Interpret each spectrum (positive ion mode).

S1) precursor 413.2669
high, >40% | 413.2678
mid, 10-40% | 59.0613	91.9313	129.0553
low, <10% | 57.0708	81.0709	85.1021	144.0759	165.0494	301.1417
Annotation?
Composition C24H38NaO4+; not identified further. A better scan would help confirm this. Elutes at 404 s.

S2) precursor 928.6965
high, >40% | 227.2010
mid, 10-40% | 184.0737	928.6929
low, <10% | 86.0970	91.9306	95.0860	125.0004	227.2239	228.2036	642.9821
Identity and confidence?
Ion C48H98NO15+, likely [M+NH4]+ of C48H94O15; structure open. A better scan would help confirm this. Elutes at 429 s.
Chance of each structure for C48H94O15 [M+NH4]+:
39% CCCCCCCCCCCC(=O)OCCOCCOCCOCCOCCOCCOCCOCCOCCOCCOCCOCCOC(=O)CCCCCCCCCCC
3% CCCCCCCCCCCCCC(=O)OCCOCCOCCOCCOCCOCCOCCOCCOCCOCCOCCOCCOC(=O)CCCCCCCCC (in silico)
58% something else
Peak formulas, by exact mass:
928.6929 = C48H98NO15+ (precursor)
227.2010 = C14H27O2+

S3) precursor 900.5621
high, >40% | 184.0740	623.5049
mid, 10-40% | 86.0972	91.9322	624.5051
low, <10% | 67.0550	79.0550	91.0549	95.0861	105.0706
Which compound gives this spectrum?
Best ion formula, uncertain: C47H83NO13P+. Likely class: Glycerophospholipids. A better scan would help confirm this. Elutes at 586 s.
Peak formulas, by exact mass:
105.0706 = C8H9+
95.0861 = C7H11+
91.0549 = C7H7+
79.0550 = C6H7+
67.0550 = C5H7+

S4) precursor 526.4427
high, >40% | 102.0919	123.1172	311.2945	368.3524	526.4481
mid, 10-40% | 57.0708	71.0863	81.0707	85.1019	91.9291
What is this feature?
Low-mass fragments fit 123.1172 C9H15+, 85.1019 C6H13+, 81.0707 C6H9+, 71.0863 C5H11+, 57.0708 C4H9+. Elutes at 769 s.

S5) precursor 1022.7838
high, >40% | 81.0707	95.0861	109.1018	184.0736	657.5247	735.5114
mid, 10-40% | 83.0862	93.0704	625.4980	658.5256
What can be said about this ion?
Low-mass fragments fit 109.1018 C8H13+, 95.0861 C7H11+, 93.0704 C7H9+, 83.0862 C6H11+, 81.0707 C6H9+. Elutes at 945 s.

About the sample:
Organism: Homo sapiens
Instrument: Q-Exactive
Preparation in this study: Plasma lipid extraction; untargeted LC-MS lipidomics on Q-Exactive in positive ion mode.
Material: plasma
Clinical group: early-stage lung cancer
Method: positive mode LC-MS, Q-Exactive
Title: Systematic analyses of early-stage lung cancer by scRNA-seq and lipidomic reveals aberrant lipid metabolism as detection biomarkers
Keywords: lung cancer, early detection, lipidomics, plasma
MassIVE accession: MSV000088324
